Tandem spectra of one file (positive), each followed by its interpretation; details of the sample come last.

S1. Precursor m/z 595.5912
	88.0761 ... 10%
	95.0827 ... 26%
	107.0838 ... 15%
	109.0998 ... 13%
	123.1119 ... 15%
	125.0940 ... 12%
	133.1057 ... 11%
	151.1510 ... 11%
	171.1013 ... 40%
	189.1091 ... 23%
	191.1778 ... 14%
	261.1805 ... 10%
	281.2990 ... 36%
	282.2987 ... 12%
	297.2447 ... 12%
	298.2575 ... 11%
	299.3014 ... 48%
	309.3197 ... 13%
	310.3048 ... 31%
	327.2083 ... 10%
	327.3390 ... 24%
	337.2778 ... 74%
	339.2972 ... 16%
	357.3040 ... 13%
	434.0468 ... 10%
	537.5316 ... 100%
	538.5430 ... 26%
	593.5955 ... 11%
Small ions: 88.0761 C4H10NO+. tR 18.4 min.

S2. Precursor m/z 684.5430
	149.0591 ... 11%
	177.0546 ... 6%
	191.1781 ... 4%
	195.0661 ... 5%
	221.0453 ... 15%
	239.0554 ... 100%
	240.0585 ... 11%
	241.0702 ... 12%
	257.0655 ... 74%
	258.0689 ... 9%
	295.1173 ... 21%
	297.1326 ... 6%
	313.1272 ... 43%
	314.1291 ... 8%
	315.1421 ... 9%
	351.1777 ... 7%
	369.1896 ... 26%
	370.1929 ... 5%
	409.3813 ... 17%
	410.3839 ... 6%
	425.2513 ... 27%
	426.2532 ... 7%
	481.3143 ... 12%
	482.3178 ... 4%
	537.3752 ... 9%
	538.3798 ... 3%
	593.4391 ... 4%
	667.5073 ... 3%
Tentative composition C39H74NO8+. tR 18.5 min.
Peaks:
369.1896 = C19H29O7+
315.1421 = C15H23O7+
313.1272 = C15H21O7+
297.1326 = C15H21O6+
295.1173 = C15H19O6+
257.0655 = C11H13O7+
241.0702 = C11H13O6+
239.0554 = C11H11O6+
221.0453 = C11H9O5+
195.0661 = C10H11O4+
191.1781 = C14H23+
177.0546 = C10H9O3+
149.0591 = C9H9O2+

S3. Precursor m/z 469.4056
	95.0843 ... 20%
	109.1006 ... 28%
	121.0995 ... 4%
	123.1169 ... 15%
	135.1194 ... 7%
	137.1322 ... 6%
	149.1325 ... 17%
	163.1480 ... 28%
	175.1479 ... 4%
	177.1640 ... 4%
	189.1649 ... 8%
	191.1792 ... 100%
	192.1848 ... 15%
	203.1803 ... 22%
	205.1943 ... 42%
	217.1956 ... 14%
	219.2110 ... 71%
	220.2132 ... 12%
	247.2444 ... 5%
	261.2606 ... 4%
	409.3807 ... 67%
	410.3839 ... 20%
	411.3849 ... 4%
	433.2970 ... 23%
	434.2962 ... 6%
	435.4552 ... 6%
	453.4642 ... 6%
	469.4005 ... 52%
C32H53O2+; most likely C32H52O2 as [M+H]+. No structure assigned. tR 18.5 min.
Peaks:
469.4005 = C32H53O2+ precursor
409.3807 = C30H49+ (loss of C2H4O2)
247.2444 = C18H31+
219.2110 = C16H27+
217.1956 = C16H25+
205.1943 = C15H25+
203.1803 = C15H23+
191.1792 = C14H23+
189.1649 = C14H21+
177.1640 = C13H21+
175.1479 = C13H19+
163.1480 = C12H19+
149.1325 = C11H17+
137.1322 = C10H17+
123.1169 = C9H15+
121.0995 = C9H13+
109.1006 = C8H13+
95.0843 = C7H11+
Chance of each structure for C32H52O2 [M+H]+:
beta-amyrin acetate, CC(=O)OC1CCC2(C)C(CCC3(C)C2CC=C2C4CC(C)(C)CCC4(C)CCC23C)C1(C)C, p=0.07
CC(=O)OC1CCC2(C)C(CCC3(C)C2CC=C2C4C(C)C(C)CCC4(C)CCC23C)C1(C)C, p=0.07
not listed, p=0.86

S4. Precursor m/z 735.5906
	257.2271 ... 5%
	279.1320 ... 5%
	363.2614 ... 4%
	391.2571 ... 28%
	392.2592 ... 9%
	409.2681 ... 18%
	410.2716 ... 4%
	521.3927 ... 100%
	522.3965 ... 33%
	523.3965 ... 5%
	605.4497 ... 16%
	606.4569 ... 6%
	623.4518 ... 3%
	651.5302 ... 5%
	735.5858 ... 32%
Tentative composition C43H79N2O7+. tR 18.5 min.
Peaks:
735.5858 = C43H79N2O7+ precursor
605.4497 = C35H61N2O6+ (loss of C8H18O)
521.3927 = C30H53N2O5+
409.2681 = C22H37N2O5+
391.2571 = C22H35N2O4+
363.2614 = C21H35N2O3+
279.1320 = C14H19N2O4+
257.2271 = C19H29+

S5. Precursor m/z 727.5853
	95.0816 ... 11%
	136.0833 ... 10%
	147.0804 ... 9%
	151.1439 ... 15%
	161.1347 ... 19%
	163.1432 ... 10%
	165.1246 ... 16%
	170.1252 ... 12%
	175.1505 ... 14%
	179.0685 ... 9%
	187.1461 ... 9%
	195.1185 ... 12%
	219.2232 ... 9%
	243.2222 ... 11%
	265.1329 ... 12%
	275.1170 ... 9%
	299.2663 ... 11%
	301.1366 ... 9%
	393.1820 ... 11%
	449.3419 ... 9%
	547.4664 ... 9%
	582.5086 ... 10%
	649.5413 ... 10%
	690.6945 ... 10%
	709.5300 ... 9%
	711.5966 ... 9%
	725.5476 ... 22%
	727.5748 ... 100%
Tentative composition C46H79O6+. Another ion of the same compound would help confirm this. Much of the strong signal is not assigned to this ion. tR 18.6 min.

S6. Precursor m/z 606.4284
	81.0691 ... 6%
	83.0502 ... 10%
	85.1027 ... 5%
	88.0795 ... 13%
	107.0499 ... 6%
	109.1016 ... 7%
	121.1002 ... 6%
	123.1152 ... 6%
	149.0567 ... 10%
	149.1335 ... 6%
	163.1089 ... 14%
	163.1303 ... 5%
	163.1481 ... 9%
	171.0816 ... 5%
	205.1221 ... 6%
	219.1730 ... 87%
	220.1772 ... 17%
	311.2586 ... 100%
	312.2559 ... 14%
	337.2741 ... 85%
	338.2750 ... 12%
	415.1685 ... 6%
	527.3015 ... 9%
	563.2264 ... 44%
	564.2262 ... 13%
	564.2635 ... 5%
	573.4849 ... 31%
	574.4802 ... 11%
Small ions: 149.1335 C11H17+, 109.1016 C8H13+. tR 18.6 min.

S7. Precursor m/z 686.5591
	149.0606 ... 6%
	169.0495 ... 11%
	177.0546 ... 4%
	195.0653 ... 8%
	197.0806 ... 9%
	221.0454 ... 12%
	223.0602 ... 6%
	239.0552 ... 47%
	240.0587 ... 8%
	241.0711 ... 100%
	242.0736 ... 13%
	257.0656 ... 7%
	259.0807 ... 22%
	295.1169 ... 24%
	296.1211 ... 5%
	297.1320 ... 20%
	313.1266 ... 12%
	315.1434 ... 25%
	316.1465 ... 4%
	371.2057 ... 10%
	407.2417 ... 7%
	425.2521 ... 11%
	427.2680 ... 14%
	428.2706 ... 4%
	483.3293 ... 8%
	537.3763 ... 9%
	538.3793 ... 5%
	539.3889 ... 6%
Tentative composition C39H76NO8+. tR 18.7 min.
Peaks:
371.2057 = C19H31O7+
315.1434 = C15H23O7+
313.1266 = C15H21O7+
297.1320 = C15H21O6+
295.1169 = C15H19O6+
259.0807 = C11H15O7+
257.0656 = C11H13O7+
241.0711 = C11H13O6+
239.0552 = C11H11O6+
223.0602 = C11H11O5+
221.0454 = C11H9O5+
197.0806 = C10H13O4+
195.0653 = C10H11O4+
169.0495 = C8H9O4+
149.0606 = C9H9O2+

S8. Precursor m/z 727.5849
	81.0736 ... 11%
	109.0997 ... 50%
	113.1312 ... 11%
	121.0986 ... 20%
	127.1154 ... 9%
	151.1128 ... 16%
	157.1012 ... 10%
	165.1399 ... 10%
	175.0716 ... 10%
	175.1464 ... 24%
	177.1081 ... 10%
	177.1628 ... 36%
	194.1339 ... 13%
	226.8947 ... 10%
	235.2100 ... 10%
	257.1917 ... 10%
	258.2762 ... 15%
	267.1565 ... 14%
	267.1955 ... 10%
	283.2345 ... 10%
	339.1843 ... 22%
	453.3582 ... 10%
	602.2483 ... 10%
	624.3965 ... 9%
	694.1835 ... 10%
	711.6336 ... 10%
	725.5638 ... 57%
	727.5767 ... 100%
Tentative composition C46H79O6+. Another ion of the same compound would help confirm this. tR 18.7 min.

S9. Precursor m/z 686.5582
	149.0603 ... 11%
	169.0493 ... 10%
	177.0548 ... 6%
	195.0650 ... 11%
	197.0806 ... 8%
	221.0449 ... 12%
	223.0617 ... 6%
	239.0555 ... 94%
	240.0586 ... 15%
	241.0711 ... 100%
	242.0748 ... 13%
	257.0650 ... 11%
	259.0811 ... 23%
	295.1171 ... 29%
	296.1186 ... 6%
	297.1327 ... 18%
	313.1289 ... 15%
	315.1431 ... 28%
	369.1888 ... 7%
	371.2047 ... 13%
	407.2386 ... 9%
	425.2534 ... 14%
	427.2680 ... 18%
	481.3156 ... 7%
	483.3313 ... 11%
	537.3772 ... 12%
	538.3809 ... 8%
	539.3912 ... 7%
Tentative composition C39H76NO8+. tR 18.7 min.
Peaks:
371.2047 = C19H31O7+
369.1888 = C19H29O7+
315.1431 = C15H23O7+
313.1289 = C15H21O7+
297.1327 = C15H21O6+
295.1171 = C15H19O6+
259.0811 = C11H15O7+
257.0650 = C11H13O7+
241.0711 = C11H13O6+
239.0555 = C11H11O6+
221.0449 = C11H9O5+
197.0806 = C10H13O4+
195.0650 = C10H11O4+
177.0548 = C10H9O3+
169.0493 = C8H9O4+
149.0603 = C9H9O2+

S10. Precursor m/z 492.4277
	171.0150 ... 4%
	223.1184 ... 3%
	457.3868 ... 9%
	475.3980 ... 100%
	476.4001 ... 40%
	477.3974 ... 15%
Mass differences fit NH3 to 475.3980. tR 18.7 min.

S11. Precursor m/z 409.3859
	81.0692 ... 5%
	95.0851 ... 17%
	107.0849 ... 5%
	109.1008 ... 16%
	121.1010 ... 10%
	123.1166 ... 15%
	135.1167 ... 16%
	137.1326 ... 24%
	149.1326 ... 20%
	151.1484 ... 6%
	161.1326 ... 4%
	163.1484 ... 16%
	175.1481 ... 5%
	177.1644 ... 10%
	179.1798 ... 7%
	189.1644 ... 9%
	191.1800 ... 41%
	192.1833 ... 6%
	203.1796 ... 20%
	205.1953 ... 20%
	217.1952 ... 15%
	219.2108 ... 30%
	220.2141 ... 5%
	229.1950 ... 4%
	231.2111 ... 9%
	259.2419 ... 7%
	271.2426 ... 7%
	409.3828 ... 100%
Tentative composition C30H49+. A better scan would help confirm this. tR 18.7 min.
Peaks:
409.3828 = C30H49+ precursor
271.2426 = C20H31+ (loss of C10H18)
259.2419 = C19H31+ (loss of C11H18)
231.2111 = C17H27+ (loss of C13H22)
229.1950 = C17H25+ (loss of C13H24)
219.2108 = C16H27+ (loss of C14H22)
217.1952 = C16H25+ (loss of C14H24)
205.1953 = C15H25+
203.1796 = C15H23+
191.1800 = C14H23+
189.1644 = C14H21+
179.1798 = C13H23+
177.1644 = C13H21+
175.1481 = C13H19+
163.1484 = C12H19+
161.1326 = C12H17+
151.1484 = C11H19+
149.1326 = C11H17+
137.1326 = C10H17+
135.1167 = C10H15+
123.1166 = C9H15+
121.1010 = C9H13+
109.1008 = C8H13+
107.0849 = C8H11+
95.0851 = C7H11+
81.0692 = C6H9+

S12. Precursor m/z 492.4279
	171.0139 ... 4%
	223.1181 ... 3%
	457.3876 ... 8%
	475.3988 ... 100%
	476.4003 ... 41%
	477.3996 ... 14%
Mass differences fit NH3 to 475.3988. tR 18.7 min.

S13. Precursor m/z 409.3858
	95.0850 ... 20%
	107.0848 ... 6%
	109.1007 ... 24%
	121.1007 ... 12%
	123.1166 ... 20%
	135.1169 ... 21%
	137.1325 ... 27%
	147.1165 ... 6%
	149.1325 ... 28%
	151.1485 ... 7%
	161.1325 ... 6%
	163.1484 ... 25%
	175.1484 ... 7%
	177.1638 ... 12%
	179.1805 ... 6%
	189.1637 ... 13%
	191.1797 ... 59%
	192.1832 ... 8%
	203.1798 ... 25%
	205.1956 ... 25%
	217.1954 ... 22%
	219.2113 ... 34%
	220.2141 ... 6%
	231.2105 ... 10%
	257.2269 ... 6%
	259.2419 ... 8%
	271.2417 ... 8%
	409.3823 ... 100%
Tentative composition C30H49+. A better scan would help confirm this. tR 18.7 min.
Peaks:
409.3823 = C30H49+ precursor
271.2417 = C20H31+ (loss of C10H18)
259.2419 = C19H31+ (loss of C11H18)
257.2269 = C19H29+ (loss of C11H20)
231.2105 = C17H27+ (loss of C13H22)
219.2113 = C16H27+ (loss of C14H22)
217.1954 = C16H25+ (loss of C14H24)
205.1956 = C15H25+
203.1798 = C15H23+
191.1797 = C14H23+
189.1637 = C14H21+
179.1805 = C13H23+
177.1638 = C13H21+
175.1484 = C13H19+
163.1484 = C12H19+
161.1325 = C12H17+
151.1485 = C11H19+
149.1325 = C11H17+
147.1165 = C11H15+
137.1325 = C10H17+
135.1169 = C10H15+
123.1166 = C9H15+
121.1007 = C9H13+
109.1007 = C8H13+
107.0848 = C8H11+
95.0850 = C7H11+

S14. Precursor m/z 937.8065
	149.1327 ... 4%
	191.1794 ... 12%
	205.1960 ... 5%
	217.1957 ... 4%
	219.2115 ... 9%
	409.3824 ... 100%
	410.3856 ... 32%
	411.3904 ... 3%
Tentative composition C64H105O4+. tR 18.8 min.
Peaks:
409.3824 = C30H49+
219.2115 = C16H27+
217.1957 = C16H25+
205.1960 = C15H25+
191.1794 = C14H23+
Chance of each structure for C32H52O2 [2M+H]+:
CC(=O)OC1CCC2(C)C(CCC3(C)C2CC=C2C4C(C)C(C)CCC4(C)CCC23C)C1(C)C, p=0.09
beta-amyrin acetate, CC(=O)OC1CCC2(C)C(CCC3(C)C2CC=C2C4CC(C)(C)CCC4(C)CCC23C)C1(C)C, p=0.06
not listed, p=0.85

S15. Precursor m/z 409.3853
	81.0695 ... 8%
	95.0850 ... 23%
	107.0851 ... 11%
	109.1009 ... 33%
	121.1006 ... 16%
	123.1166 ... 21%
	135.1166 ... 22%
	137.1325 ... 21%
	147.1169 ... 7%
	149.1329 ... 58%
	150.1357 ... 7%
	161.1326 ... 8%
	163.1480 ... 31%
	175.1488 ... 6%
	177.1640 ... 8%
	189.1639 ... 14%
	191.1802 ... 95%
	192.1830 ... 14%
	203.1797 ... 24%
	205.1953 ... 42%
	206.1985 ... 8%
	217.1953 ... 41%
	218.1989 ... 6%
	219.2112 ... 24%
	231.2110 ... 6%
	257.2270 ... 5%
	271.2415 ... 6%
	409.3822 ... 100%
Ion formula C30H49+; adduct and structure open. A better scan would help confirm this. tR 18.8 min.
Peaks:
409.3822 = C30H49+ precursor
271.2415 = C20H31+ (loss of C10H18)
257.2270 = C19H29+ (loss of C11H20)
231.2110 = C17H27+ (loss of C13H22)
219.2112 = C16H27+ (loss of C14H22)
217.1953 = C16H25+ (loss of C14H24)
205.1953 = C15H25+
203.1797 = C15H23+
191.1802 = C14H23+
189.1639 = C14H21+
177.1640 = C13H21+
175.1488 = C13H19+
163.1480 = C12H19+
161.1326 = C12H17+
149.1329 = C11H17+
147.1169 = C11H15+
137.1325 = C10H17+
135.1166 = C10H15+
123.1166 = C9H15+
121.1006 = C9H13+
109.1009 = C8H13+
107.0851 = C8H11+
95.0850 = C7H11+
81.0695 = C6H9+

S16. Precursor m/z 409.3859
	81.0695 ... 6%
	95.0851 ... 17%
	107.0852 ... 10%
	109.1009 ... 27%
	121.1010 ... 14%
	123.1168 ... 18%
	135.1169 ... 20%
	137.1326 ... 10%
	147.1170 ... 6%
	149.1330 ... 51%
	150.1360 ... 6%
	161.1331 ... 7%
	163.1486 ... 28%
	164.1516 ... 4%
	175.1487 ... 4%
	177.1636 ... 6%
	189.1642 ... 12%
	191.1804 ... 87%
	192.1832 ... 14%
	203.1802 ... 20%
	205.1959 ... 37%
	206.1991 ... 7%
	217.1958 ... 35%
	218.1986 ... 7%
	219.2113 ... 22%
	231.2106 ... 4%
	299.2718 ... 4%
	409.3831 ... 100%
Ion formula C30H49+; adduct and structure open. A better scan would help confirm this. tR 18.8 min.
Peaks:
409.3831 = C30H49+ precursor
299.2718 = C22H35+ (loss of C8H14)
231.2106 = C17H27+ (loss of C13H22)
219.2113 = C16H27+ (loss of C14H22)
217.1958 = C16H25+ (loss of C14H24)
205.1959 = C15H25+
203.1802 = C15H23+
191.1804 = C14H23+
189.1642 = C14H21+
177.1636 = C13H21+
175.1487 = C13H19+
163.1486 = C12H19+
161.1331 = C12H17+
149.1330 = C11H17+
147.1170 = C11H15+
137.1326 = C10H17+
135.1169 = C10H15+
123.1168 = C9H15+
121.1010 = C9H13+
109.1009 = C8H13+
107.0852 = C8H11+
95.0851 = C7H11+
81.0695 = C6H9+

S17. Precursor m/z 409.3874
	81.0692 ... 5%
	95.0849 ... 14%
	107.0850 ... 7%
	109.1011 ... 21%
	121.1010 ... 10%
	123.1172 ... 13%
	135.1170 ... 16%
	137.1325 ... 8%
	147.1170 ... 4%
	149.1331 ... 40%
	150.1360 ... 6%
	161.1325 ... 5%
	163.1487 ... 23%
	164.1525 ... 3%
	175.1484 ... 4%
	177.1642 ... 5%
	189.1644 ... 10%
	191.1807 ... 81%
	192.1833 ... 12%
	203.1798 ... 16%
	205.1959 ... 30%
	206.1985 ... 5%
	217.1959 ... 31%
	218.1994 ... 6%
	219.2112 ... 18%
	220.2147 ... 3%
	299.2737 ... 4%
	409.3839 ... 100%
Tentative composition C30H49+. A better scan would help confirm this. tR 18.8 min.
Peaks:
409.3839 = C30H49+ precursor
299.2737 = C22H35+ (loss of C8H14)
219.2112 = C16H27+ (loss of C14H22)
217.1959 = C16H25+ (loss of C14H24)
205.1959 = C15H25+
203.1798 = C15H23+
191.1807 = C14H23+
189.1644 = C14H21+
177.1642 = C13H21+
175.1484 = C13H19+
163.1487 = C12H19+
161.1325 = C12H17+
149.1331 = C11H17+
147.1170 = C11H15+
137.1325 = C10H17+
135.1170 = C10H15+
123.1172 = C9H15+
121.1010 = C9H13+
109.1011 = C8H13+
107.0850 = C8H11+
95.0849 = C7H11+
81.0692 = C6H9+

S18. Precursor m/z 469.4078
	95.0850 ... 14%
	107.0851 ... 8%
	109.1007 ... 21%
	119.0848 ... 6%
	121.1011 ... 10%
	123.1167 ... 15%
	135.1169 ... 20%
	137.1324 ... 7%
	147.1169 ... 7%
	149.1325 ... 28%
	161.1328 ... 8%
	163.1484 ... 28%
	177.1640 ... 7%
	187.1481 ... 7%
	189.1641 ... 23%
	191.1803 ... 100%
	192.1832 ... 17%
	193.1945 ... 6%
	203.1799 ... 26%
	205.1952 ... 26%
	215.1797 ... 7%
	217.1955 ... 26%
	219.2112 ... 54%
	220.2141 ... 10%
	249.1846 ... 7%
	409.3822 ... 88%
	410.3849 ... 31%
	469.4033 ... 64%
Ion formula C32H53O2+; adduct and structure open. Likely class: Prenol lipids. A better scan would help confirm this. tR 18.8 min.
Peaks:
469.4033 = C32H53O2+ precursor
409.3822 = C30H49+ (loss of C2H4O2)
249.1846 = C16H25O2+
219.2112 = C16H27+
217.1955 = C16H25+
215.1797 = C16H23+
205.1952 = C15H25+
203.1799 = C15H23+
193.1945 = C14H25+
191.1803 = C14H23+
189.1641 = C14H21+
187.1481 = C14H19+
177.1640 = C13H21+
163.1484 = C12H19+
161.1328 = C12H17+
149.1325 = C11H17+
147.1169 = C11H15+
137.1324 = C10H17+
135.1169 = C10H15+
123.1167 = C9H15+
121.1011 = C9H13+
119.0848 = C9H11+
109.1007 = C8H13+
107.0851 = C8H11+
95.0850 = C7H11+

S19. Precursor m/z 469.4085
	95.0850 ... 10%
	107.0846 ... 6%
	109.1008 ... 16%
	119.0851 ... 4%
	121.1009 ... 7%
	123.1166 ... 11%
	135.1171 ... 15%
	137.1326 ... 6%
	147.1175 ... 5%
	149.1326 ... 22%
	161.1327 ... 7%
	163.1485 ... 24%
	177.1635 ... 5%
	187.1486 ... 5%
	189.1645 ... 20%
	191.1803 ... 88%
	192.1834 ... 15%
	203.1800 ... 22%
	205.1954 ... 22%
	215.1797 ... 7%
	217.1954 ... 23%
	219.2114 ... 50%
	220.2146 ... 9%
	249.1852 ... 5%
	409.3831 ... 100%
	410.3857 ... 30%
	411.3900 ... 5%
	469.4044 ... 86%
Ion formula C32H53O2+; adduct and structure open. A better scan would help confirm this. tR 18.9 min.
Peaks:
469.4044 = C32H53O2+ precursor
409.3831 = C30H49+ (loss of C2H4O2)
249.1852 = C16H25O2+
219.2114 = C16H27+
217.1954 = C16H25+
215.1797 = C16H23+
205.1954 = C15H25+
203.1800 = C15H23+
191.1803 = C14H23+
189.1645 = C14H21+
187.1486 = C14H19+
177.1635 = C13H21+
163.1485 = C12H19+
161.1327 = C12H17+
149.1326 = C11H17+
147.1175 = C11H15+
137.1326 = C10H17+
135.1171 = C10H15+
123.1166 = C9H15+
121.1009 = C9H13+
119.0851 = C9H11+
109.1008 = C8H13+
107.0846 = C8H11+
95.0850 = C7H11+

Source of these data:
Species: Euphorbia weberbaueri
Acquired on: Maxis II q-TOF
Preparation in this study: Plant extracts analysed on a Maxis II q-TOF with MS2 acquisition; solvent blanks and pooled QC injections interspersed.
Data set: Various plant parts
Keywords: Euphorbia, LC-MS
